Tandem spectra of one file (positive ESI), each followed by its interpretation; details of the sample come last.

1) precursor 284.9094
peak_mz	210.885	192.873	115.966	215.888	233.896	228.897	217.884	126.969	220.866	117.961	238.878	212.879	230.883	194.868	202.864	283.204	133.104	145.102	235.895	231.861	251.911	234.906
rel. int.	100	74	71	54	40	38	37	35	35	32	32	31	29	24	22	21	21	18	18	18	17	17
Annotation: Reads as inorganic or metal-containing ion. (p = 0.80). Eluted at 646 s.

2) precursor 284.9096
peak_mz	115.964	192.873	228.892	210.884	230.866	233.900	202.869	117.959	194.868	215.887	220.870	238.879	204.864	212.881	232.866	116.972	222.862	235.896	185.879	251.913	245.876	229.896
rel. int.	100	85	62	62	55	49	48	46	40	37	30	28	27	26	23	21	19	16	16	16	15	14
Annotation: Reads as inorganic or metal-containing ion. (p = 0.80). Eluted at 689 s.

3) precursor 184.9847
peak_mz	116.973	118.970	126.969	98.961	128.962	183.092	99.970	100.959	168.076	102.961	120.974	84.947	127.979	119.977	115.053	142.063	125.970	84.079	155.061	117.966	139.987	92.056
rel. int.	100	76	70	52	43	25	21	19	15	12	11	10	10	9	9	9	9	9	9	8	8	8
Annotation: Reads as inorganic or metal-containing ion. (p = 0.80). Eluted at 671 s.

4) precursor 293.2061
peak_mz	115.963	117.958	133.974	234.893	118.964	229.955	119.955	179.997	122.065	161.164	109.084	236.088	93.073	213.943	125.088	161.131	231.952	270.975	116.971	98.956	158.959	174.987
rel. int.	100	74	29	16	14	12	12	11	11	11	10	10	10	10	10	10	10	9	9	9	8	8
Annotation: Mass differences fit C5H8O4 to 161.164. Small ions: 161.164 C8H21N2O+. No confident formula. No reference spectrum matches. Eluted at 685 s.

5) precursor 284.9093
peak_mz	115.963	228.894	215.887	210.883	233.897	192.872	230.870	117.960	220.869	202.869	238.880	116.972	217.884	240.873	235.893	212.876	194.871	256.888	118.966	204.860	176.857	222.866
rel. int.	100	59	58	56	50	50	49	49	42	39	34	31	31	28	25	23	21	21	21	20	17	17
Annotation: Reads as inorganic or metal-containing ion. (p = 0.80). Eluted at 659 s.

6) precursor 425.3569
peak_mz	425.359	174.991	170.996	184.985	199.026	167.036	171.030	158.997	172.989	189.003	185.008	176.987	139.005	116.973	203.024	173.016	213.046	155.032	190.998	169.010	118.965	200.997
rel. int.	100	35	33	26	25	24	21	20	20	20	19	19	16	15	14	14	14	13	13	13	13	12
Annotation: No confident formula. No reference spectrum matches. Eluted at 681 s.

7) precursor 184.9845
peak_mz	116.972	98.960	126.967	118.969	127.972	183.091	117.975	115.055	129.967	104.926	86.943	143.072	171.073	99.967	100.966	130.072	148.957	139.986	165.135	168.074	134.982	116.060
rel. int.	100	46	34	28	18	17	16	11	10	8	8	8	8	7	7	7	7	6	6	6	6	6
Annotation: Reads as inorganic or metal-containing ion. (p = 0.80). Eluted at 674 s.

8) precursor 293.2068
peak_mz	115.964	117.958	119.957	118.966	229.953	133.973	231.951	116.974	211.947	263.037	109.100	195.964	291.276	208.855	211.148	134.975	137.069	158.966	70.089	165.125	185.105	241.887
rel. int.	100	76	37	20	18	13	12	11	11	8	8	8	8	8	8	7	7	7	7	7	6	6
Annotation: No confident formula. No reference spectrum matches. Eluted at 678 s.

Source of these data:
Source given for the study: environmental samples
MS platform: maXis
Preparation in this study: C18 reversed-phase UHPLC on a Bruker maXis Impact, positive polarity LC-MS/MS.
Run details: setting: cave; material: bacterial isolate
Title: Cave Bacteria Metabolic Profiling
Tags: Cave Bacteria
MassIVE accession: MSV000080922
